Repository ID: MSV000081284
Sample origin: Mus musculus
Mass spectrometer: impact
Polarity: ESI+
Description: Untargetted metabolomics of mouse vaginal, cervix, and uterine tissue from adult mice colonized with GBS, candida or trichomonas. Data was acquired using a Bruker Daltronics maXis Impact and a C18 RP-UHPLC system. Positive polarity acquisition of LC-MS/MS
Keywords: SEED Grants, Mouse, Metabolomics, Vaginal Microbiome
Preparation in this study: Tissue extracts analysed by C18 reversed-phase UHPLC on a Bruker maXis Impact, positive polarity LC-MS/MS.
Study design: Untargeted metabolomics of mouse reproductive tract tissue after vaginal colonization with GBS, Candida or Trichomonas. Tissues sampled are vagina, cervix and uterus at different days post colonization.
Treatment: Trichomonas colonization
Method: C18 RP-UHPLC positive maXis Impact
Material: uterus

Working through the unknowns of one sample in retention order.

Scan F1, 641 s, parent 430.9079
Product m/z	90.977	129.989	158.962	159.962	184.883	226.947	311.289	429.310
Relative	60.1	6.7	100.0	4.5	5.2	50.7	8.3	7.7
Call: Reads as inorganic or metal-containing ion.

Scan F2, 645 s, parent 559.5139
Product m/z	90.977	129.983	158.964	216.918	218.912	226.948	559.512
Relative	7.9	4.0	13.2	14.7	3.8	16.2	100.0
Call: Reads as inorganic or metal-containing ion.

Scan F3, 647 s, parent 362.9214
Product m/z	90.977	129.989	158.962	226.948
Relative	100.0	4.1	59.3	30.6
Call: Reads as inorganic or metal-containing ion.

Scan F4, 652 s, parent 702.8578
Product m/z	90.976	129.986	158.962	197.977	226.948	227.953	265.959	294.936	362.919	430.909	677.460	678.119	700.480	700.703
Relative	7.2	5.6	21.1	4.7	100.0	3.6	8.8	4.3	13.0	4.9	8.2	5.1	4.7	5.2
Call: Likely salt cluster ion: C7H14O21P2Na9+.

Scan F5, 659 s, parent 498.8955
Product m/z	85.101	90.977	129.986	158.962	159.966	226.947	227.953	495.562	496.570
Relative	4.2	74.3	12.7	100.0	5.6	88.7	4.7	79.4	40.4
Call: Reads as inorganic or metal-containing ion.

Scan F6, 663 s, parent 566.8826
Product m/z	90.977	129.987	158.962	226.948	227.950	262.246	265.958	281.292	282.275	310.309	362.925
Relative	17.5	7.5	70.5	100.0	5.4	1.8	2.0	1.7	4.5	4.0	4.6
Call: Reads as inorganic or metal-containing ion.

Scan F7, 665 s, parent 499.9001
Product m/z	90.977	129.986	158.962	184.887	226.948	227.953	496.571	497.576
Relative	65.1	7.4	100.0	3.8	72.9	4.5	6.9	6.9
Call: Reads as inorganic or metal-containing ion.

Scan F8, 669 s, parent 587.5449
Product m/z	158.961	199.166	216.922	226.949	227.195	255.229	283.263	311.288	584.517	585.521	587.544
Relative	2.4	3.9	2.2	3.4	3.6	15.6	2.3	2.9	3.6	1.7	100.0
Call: Reads as inorganic or metal-containing ion. A better scan would help confirm this.

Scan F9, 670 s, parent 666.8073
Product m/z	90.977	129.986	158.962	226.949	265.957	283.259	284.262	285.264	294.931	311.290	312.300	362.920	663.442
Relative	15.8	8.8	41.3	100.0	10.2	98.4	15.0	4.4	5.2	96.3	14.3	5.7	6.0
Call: Reads as inorganic or metal-containing ion.

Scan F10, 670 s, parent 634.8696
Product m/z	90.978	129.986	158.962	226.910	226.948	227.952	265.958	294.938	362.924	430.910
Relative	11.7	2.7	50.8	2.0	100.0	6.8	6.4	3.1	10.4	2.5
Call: Reads as inorganic or metal-containing ion.

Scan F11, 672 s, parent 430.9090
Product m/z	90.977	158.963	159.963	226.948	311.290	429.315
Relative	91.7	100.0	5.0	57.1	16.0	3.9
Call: Reads as inorganic or metal-containing ion.

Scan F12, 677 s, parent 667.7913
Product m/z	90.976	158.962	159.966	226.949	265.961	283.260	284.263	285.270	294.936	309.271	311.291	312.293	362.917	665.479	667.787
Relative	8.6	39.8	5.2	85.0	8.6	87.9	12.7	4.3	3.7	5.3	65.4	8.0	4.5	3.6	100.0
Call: Reads as inorganic or metal-containing ion. A better scan would help confirm this.

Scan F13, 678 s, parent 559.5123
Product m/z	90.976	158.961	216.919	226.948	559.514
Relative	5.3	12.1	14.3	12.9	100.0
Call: Reads as inorganic or metal-containing ion.

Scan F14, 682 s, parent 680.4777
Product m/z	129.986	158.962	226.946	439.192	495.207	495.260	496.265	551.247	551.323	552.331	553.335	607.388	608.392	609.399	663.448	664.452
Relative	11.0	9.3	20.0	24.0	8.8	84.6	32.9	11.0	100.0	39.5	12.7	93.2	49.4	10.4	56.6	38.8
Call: Best ion formula, uncertain: C42H67NO4P+. A better scan would help confirm this.

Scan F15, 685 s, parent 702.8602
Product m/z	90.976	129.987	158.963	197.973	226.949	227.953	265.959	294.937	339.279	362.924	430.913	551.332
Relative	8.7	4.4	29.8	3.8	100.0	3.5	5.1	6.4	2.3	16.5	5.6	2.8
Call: Likely salt cluster ion: C7H14O21P2Na9+. A better scan would help confirm this.

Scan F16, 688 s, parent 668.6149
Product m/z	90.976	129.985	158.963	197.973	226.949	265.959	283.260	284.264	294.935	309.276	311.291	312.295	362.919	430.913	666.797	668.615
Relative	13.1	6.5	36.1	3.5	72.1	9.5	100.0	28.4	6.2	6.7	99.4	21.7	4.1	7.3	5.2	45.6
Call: Ion formula C41H82NO5+; adduct and structure open. A better scan would help confirm this. Some main peaks are unassigned, so the spectrum may be mixed.

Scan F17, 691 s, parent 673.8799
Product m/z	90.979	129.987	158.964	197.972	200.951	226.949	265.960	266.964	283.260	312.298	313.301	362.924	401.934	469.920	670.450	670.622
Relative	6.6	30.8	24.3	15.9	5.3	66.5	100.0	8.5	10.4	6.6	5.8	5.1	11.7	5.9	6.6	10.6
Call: Reads as inorganic or metal-containing ion.

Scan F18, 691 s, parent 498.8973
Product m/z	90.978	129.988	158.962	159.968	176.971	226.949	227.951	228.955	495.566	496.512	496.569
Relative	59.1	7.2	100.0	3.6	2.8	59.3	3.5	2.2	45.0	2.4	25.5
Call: Reads as inorganic or metal-containing ion.

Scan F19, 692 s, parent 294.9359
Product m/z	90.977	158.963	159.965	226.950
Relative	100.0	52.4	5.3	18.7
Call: Reads as inorganic or metal-containing ion.

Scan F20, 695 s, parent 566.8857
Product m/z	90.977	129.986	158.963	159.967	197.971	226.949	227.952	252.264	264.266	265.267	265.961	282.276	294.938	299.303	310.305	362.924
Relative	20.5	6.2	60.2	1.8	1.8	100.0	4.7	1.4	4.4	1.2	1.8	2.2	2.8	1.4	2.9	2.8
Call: Reads as inorganic or metal-containing ion.

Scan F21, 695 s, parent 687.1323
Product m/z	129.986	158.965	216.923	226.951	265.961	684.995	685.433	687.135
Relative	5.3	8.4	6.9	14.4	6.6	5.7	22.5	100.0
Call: Reads as inorganic or metal-containing ion.

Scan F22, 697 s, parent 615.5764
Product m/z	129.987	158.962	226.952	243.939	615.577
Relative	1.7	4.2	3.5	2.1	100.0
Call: Reads as inorganic or metal-containing ion.

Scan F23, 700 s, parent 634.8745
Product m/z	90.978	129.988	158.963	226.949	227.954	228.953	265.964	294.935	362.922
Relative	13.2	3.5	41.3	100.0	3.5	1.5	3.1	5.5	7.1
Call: Reads as inorganic or metal-containing ion.

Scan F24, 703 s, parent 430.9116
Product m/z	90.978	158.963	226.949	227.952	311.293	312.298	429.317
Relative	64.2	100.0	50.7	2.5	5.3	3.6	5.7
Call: Reads as inorganic or metal-containing ion.

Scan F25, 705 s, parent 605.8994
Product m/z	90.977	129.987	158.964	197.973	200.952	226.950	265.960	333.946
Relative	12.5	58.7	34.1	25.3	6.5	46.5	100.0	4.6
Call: Reads as inorganic or metal-containing ion.
